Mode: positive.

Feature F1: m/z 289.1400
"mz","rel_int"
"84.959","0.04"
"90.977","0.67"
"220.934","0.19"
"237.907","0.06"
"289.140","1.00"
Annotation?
Ion formula probably C15H22NaO4+. A better scan would help confirm this. Retention 258 s.

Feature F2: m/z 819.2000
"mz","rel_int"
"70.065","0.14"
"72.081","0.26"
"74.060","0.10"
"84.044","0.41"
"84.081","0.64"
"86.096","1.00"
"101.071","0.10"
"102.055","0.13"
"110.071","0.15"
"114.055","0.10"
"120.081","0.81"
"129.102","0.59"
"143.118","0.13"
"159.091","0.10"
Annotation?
By mass alone: 159.091 C10H11N2+, 143.118 C7H15N2O+, 129.102 C6H13N2O+, 120.081 C8H10N+, 114.055 C5H8NO2+, 110.071 C5H8N3+, 102.055 C4H8NO2+, 101.071 C4H9N2O+, 86.096 C5H12N+, 84.081 C5H10N+, 84.044 C4H6NO+, 74.060 C3H8NO+, 72.081 C4H10N+, 70.065 C4H8N+. Possible markers: 120.081 (phenylalanine immonium), 110.071 (histidine immonium), 86.096 (leucine or isoleucine immonium). Retention 258 s.

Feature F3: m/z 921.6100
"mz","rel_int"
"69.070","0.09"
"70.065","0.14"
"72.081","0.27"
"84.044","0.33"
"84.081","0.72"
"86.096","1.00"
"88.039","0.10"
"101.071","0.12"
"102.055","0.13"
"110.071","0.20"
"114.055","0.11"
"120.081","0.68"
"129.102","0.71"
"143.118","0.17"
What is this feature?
By mass alone: 143.118 C7H15N2O+, 129.102 C6H13N2O+, 120.081 C8H10N+, 114.055 C5H8NO2+, 110.071 C5H8N3+, 102.055 C4H8NO2+, 101.071 C4H9N2O+, 88.039 C3H6NO2+, 86.096 C5H12N+, 84.081 C5H10N+, 84.044 C4H6NO+, 72.081 C4H10N+, 70.065 C4H8N+, 69.070 C5H9+. Possible markers: 120.081 (phenylalanine immonium), 110.071 (histidine immonium), 86.096 (leucine or isoleucine immonium). Retention 259 s.

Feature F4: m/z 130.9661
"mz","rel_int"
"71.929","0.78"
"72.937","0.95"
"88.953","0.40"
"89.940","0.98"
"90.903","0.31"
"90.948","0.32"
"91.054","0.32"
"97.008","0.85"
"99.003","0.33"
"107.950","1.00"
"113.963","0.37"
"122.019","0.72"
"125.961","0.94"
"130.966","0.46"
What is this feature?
Reads as iron adduct ion (FeC2H5NO2+). Retention 260 s.

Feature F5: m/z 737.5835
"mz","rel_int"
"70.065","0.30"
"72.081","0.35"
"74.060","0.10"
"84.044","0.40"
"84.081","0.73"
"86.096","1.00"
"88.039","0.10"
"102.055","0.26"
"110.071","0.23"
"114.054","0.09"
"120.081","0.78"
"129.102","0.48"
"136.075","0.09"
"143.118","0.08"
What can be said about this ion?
Formula candidates: C39H81N2O10+ (score 0.11, explains 86%). By mass alone: 143.118 C7H15N2O+, 136.075 C8H10NO+, 129.102 C6H13N2O+, 120.081 C8H10N+, 114.054 C5H8NO2+, 110.071 C5H8N3+, 102.055 C4H8NO2+, 88.039 C3H6NO2+, 86.096 C5H12N+, 84.081 C5H10N+, 84.044 C4H6NO+, 74.060 C3H8NO+, 72.081 C4H10N+, 70.065 C4H8N+. Possible markers: 120.081 (phenylalanine immonium), 110.071 (histidine immonium), 86.096 (leucine or isoleucine immonium). Retention 260 s.

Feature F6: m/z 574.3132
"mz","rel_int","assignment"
"60.081","0.03",""
"86.096","0.23","C5H12N+"
"104.107","1.00","C5H14NO+"
"133.101","0.03",""
"146.982","0.04","C2H5NaO4P+"
"273.019","0.03",""
"320.082","0.04",""
"391.244","0.27","C21H36NaO5+"
"500.059","0.04",""
"515.237","0.24","C23H41NaO9P+"
"552.644","0.03",""
Best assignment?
A weak lead: LPC 18:2;O2, C26H50NO9P, [M+Na]+. Retention 261 s.

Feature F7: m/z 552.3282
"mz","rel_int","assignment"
"60.081","0.05","C3H10N+"
"86.096","0.21","C5H12N+"
"104.107","0.84","C5H14NO+"
"124.999","0.04",""
"184.073","1.00","C5H15NO4P+"
"185.077","0.03",""
"534.322","0.04",""
"552.328","0.04","C26H51NO9P+ precursor"
Best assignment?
A weak lead: LPC 18:2;O2, C26H50NO9P, [M+H]+. Retention 261 s.

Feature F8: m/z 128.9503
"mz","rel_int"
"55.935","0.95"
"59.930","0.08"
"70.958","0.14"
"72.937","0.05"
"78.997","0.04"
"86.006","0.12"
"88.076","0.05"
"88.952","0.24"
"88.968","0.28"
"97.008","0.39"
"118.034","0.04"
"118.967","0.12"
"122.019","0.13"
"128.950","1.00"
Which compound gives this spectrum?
Likely inorganic or metal-containing ion. Retention 263 s.

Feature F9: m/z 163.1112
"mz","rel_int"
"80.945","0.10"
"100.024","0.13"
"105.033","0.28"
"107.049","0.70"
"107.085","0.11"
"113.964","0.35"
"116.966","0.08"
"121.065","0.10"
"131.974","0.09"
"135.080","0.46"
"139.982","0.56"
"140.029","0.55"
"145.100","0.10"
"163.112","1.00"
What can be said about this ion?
Composition C11H15O+; not identified further. May be an in-source fragment. Retention 263 s.

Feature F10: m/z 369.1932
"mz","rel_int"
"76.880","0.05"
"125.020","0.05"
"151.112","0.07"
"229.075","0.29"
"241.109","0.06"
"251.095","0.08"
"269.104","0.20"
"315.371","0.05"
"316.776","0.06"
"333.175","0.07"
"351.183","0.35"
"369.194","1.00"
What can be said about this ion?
Likely metal adduct ion. Retention 265 s.

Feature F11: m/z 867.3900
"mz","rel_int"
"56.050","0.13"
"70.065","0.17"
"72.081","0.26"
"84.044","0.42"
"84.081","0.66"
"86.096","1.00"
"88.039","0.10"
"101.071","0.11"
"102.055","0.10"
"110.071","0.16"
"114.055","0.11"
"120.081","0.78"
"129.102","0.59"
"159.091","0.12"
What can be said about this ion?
By mass alone: 159.091 C10H11N2+, 129.102 C6H13N2O+, 120.081 C8H10N+, 114.055 C5H8NO2+, 110.071 C5H8N3+, 102.055 C4H8NO2+, 101.071 C4H9N2O+, 88.039 C3H6NO2+, 86.096 C5H12N+, 84.081 C5H10N+, 84.044 C4H6NO+, 72.081 C4H10N+, 70.065 C4H8N+, 56.050 C3H6N+. Possible markers: 120.081 (phenylalanine immonium), 110.071 (histidine immonium), 86.096 (leucine or isoleucine immonium). Retention 266 s.

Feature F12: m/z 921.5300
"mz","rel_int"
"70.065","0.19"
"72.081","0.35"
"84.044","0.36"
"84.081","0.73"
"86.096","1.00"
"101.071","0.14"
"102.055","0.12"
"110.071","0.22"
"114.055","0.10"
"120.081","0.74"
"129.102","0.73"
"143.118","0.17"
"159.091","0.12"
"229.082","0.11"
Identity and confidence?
By mass alone: 159.091 C10H11N2+, 143.118 C7H15N2O+, 129.102 C6H13N2O+, 120.081 C8H10N+, 114.055 C5H8NO2+, 110.071 C5H8N3+, 102.055 C4H8NO2+, 101.071 C4H9N2O+, 86.096 C5H12N+, 84.081 C5H10N+, 84.044 C4H6NO+, 72.081 C4H10N+, 70.065 C4H8N+. Possible markers: 120.081 (phenylalanine immonium), 110.071 (histidine immonium), 86.096 (leucine or isoleucine immonium). Retention 267 s.

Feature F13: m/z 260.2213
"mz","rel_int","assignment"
"73.029","0.11","C3H5O2+"
"91.100","0.06",""
"102.055","0.14","C4H8NO2+"
"116.071","0.54","C5H10NO2+"
"140.113","0.07",""
"163.201","0.06",""
"236.739","0.07",""
"242.925","0.08",""
"260.222","1.00","C14H30NO3+ precursor"
Identity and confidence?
Ion C14H30NO3+, likely [M+H]+ of C14H29NO3; structure open. Retention 268 s.

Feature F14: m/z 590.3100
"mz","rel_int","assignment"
"60.081","0.04",""
"86.096","0.21","C5H12N+"
"104.107","1.00","C5H14NO+"
"124.999","0.06","C2H6O4P+"
"184.073","0.84","C5H15NO4P+"
"198.104","0.04",""
"243.138","0.05","C16H19O2+"
"294.951","0.04",""
"369.955","0.05",""
"385.847","0.04",""
"531.972","0.04",""
"542.952","0.04",""
"590.306","0.05","C28H49NO10P+ precursor"
Best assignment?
Ion formula probably C28H49NO10P+. Retention 270 s.

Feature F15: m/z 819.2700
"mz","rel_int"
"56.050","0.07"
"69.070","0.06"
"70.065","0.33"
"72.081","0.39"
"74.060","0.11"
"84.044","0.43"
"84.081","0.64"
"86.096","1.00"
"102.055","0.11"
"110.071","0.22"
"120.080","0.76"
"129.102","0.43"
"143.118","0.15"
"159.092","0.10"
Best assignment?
By mass alone: 159.092 C10H11N2+, 143.118 C7H15N2O+, 129.102 C6H13N2O+, 120.080 C8H10N+, 110.071 C5H8N3+, 102.055 C4H8NO2+, 86.096 C5H12N+, 84.081 C5H10N+, 84.044 C4H6NO+, 74.060 C3H8NO+, 72.081 C4H10N+, 70.065 C4H8N+, 69.070 C5H9+, 56.050 C3H6N+. Possible markers: 120.080 (phenylalanine immonium), 110.071 (histidine immonium), 84.081 (lysine or pipecolate immonium). Retention 272 s.

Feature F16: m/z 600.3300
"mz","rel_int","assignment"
"60.081","0.07","C3H10N+"
"86.096","0.35","C5H12N+"
"104.107","0.56","C5H14NO+"
"184.073","1.00","C5H15NO4P+"
"232.069","0.04",""
"240.207","0.03",""
"266.003","0.04",""
"357.669","0.04",""
"415.829","0.04",""
Which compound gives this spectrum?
Ion C30H51NO9P+, likely [M+H]+ of C30H50NO9P; structure open. Class: Glycerophospholipids. Retention 277 s.

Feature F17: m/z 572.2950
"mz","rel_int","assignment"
"56.035","0.03",""
"65.087","0.03",""
"86.096","0.21","C5H12N+"
"104.107","1.00","C5H14NO+"
"121.020","0.04",""
"218.046","0.04",""
"389.229","0.16",""
"455.670","0.04",""
"513.217","0.29",""
"539.475","0.04",""
What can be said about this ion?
Ion formula probably C26H48NNaO9P+. Retention 278 s.

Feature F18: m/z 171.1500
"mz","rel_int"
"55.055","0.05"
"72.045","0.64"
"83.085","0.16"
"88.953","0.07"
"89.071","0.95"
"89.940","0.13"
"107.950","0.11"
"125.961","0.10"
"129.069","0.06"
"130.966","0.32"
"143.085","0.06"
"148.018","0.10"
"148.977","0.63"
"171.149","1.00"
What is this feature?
By mass alone: 89.071 C3H9N2O+, 83.085 C6H11+, 72.045 C3H6NO+, 55.055 C4H7+. Retention 281 s.

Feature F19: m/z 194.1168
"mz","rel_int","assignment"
"58.065","0.17","C3H8N+"
"58.961","0.01",""
"71.952","0.04",""
"107.049","0.01",""
"112.978","0.01",""
"135.044","0.61","C8H7O2+"
"136.047","0.01",""
"147.117","0.01",""
"194.117","1.00","C11H16NO2+ precursor"
Annotation?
Ion C11H16NO2+, likely [M]+ of C11H16NO2; structure open. Retention 282 s.
Candidates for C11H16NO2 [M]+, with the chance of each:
  (4-carboxyphenyl)methyl-trimethylazanium, C[N+](C)(C)Cc1ccc(C(=O)O)cc1 (48%)
  (3-carboxyphenyl)methyl-trimethylazanium, C[N+](C)(C)Cc1cccc(C(=O)O)c1 (3%)
  something else (49%)

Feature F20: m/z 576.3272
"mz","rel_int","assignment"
"60.081","0.04","C3H10N+"
"70.032","0.03",""
"75.903","0.03",""
"86.096","0.28","C5H12N+"
"104.107","0.86","C5H14NO+"
"124.999","0.04","C2H6O4P+"
"184.073","1.00","C5H15NO4P+"
"187.084","0.03",""
"243.076","0.04",""
"463.823","0.04",""
"515.112","0.04",""
What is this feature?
Ion C28H51NO9P+, likely [M+H]+ of C28H50NO9P; structure open. Class: Glycerophospholipids. Retention 283 s.

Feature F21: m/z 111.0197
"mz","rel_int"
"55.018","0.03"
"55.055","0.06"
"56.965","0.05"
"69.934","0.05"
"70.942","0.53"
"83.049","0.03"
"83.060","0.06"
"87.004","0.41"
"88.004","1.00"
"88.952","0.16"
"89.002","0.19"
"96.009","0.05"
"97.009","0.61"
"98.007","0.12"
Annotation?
Unknown. Retention 284 s.

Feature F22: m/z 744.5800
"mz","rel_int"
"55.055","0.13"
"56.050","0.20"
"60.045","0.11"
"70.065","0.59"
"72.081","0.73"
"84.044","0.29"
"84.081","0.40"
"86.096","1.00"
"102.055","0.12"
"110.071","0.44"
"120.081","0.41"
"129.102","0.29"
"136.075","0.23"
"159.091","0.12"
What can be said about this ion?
By mass alone: 159.091 C10H11N2+, 136.075 C8H10NO+, 129.102 C6H13N2O+, 120.081 C8H10N+, 110.071 C5H8N3+, 102.055 C4H8NO2+, 86.096 C5H12N+, 84.081 C5H10N+, 84.044 C4H6NO+, 72.081 C4H10N+, 70.065 C4H8N+, 60.045 C2H6NO+, 56.050 C3H6N+, 55.055 C4H7+. Possible markers: 136.075 (tyrosine immonium), 120.081 (phenylalanine immonium), 110.071 (histidine immonium). Retention 285 s.

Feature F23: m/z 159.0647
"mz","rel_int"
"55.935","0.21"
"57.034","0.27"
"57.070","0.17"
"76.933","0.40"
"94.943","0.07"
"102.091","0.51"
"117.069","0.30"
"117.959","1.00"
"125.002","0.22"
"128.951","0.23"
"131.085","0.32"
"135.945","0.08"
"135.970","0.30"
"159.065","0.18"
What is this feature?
Ion formula probably C7H11O4+. A better scan would help confirm this. Retention 286 s.

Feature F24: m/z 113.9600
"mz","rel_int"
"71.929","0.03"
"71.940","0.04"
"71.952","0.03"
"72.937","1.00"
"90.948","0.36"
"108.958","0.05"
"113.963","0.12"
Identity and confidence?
Likely inorganic or metal-containing ion. Retention 287 s.

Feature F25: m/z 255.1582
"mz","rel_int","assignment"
"57.070","0.09","C4H9+"
"84.960","0.06",""
"109.101","0.17","C8H13+"
"137.096","0.08","C9H13O+"
"139.075","0.13","C8H11O2+"
"149.132","0.13","C11H17+"
"151.148","0.11","C11H19+"
"158.927","0.05",""
"167.143","0.08","C11H19O+"
"195.138","1.00","C12H19O2+"
"196.141","0.08",""
"232.928","0.16",""
"250.938","0.06",""
"255.157","0.08","C14H23O4+ precursor"
What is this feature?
Ion C14H23O4+, likely [M+H]+ of C14H22O4; structure open. Retention 287 s.

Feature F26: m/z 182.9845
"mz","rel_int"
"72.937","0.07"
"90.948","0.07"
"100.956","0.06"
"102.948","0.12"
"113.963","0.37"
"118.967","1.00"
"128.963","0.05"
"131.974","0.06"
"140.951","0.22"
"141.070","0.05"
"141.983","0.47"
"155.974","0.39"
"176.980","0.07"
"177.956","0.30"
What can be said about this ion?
Likely inorganic or metal-containing ion. Retention 288 s.

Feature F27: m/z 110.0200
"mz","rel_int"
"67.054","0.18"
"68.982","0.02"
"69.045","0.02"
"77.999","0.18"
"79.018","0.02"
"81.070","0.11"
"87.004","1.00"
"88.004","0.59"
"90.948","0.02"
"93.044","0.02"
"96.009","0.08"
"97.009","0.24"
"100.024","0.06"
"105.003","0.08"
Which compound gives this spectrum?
Reads as magnesium adduct ion (MgC2H4N3O+). Retention 289 s.

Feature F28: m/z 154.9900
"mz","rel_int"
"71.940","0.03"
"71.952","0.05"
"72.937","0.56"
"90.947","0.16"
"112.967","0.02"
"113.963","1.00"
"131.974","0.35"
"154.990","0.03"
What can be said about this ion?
Likely inorganic or metal-containing ion. Retention 292 s.

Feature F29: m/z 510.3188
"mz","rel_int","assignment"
"60.081","0.05","C3H10N+"
"86.096","0.23","C5H12N+"
"104.107","1.00","C5H14NO+"
"124.999","0.05","C2H6O4P+"
"180.798","0.05",""
"184.073","0.97","C5H15NO4P+"
"255.795","0.06",""
"281.834","0.05",""
"403.258","0.06",""
What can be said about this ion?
A weak lead: LPC 16:1;O, C24H48NO8P, [M+H]+. Retention 292 s.

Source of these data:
Organism or sample type: Mus musculus
Acquired on: Q Exactive
Preparation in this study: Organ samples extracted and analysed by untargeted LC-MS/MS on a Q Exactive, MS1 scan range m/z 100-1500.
Sex: female
Data set: ABX 3D Mouse Plates 22-28
